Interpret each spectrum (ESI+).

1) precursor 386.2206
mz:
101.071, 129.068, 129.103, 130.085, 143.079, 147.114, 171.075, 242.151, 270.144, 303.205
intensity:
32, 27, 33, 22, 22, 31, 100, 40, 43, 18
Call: Small ions: 129.103 C6H13N2O+, 101.071 C4H9N2O+. Retention 3.1 min.

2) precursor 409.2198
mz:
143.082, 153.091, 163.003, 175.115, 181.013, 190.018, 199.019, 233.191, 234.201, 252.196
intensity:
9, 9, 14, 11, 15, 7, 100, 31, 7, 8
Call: Ion formula probably C20H34NaO7+. Another ion of the same compound would help confirm this. Retention 5.2 min.

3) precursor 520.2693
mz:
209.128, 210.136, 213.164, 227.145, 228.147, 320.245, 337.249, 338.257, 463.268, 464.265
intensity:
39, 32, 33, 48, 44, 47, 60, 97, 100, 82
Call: The ion is C26H43NNaO6S+. Class: Steroids and steroid derivatives. A better scan would help confirm this. Retention 3.9 min.
Peak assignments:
213.164 C16H21+
320.245 C16H34NO5+

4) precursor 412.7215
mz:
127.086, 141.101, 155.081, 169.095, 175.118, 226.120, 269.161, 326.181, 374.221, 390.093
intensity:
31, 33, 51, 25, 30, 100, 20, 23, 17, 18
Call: No confident match or formula. Retention 2.9 min.

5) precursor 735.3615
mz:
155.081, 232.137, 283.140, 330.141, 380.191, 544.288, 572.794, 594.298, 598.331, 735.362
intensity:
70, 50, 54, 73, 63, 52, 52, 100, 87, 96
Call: No annotation. Retention 3.2 min.

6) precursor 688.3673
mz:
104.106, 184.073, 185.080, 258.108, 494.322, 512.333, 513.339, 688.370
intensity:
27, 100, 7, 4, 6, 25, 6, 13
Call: Precursor loses C6H8O6 to 512.333. Small ions: 104.106 C5H14NO+. Commonly read as 104.106 (choline), though other structures fit. Retention 4.4 min.

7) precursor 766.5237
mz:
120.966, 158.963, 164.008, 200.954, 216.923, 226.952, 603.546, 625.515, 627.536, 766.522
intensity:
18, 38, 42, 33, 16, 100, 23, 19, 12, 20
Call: Ion formula probably C43H75NO8P+. The selected precursor is its M+2 isotope peak. Retention 9.1 min.

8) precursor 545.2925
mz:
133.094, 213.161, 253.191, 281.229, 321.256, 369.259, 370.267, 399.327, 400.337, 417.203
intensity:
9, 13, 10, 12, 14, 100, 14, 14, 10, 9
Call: Ion formula probably C29H46NaO6S+. Another ion of the same compound would help confirm this. Retention 5.0 min.
Peak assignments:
399.327 C27H43O2+

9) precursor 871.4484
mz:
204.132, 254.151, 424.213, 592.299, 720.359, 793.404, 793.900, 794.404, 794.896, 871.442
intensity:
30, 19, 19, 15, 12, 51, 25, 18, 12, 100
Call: Precursor loses C6H6 to 793.404. Retention 3.0 min.

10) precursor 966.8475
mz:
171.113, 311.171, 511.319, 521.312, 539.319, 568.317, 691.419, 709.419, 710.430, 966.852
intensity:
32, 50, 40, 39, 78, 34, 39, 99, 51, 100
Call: Ion formula probably C62H112NO6+. Some main peaks are unassigned, so the spectrum may be mixed. Retention 3.6 min.

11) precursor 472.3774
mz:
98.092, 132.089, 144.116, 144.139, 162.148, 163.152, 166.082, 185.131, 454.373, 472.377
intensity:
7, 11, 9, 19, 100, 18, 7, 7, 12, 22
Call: Ion formula probably C30H50NO3+. Retention 6.7 min.
Peak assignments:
162.148 C8H20NO2+
185.131 C14H17+
472.377 precursor
Possible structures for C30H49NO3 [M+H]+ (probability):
CCC=CCC=CCC=CCC=CCC=CCC=CCCC(=O)NCCCCC(CO)COC, p=0.15
CC(CCC(=O)N1CCC(C)(O)CC1)C1CCC2C3CC=C4CC(O)CCC4(C)C3CCC12C, p=0.03
other, p=0.82

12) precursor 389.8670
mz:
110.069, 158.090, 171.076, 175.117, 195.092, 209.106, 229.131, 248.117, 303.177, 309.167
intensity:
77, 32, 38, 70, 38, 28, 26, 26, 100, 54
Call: Unknown. Retention 3.2 min.

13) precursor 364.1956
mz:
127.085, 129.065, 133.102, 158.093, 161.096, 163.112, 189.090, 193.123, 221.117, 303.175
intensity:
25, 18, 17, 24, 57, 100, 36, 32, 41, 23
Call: Unassigned. Retention 2.9 min.

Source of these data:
Source given for the study: animalia
MS platform: maXis
Preparation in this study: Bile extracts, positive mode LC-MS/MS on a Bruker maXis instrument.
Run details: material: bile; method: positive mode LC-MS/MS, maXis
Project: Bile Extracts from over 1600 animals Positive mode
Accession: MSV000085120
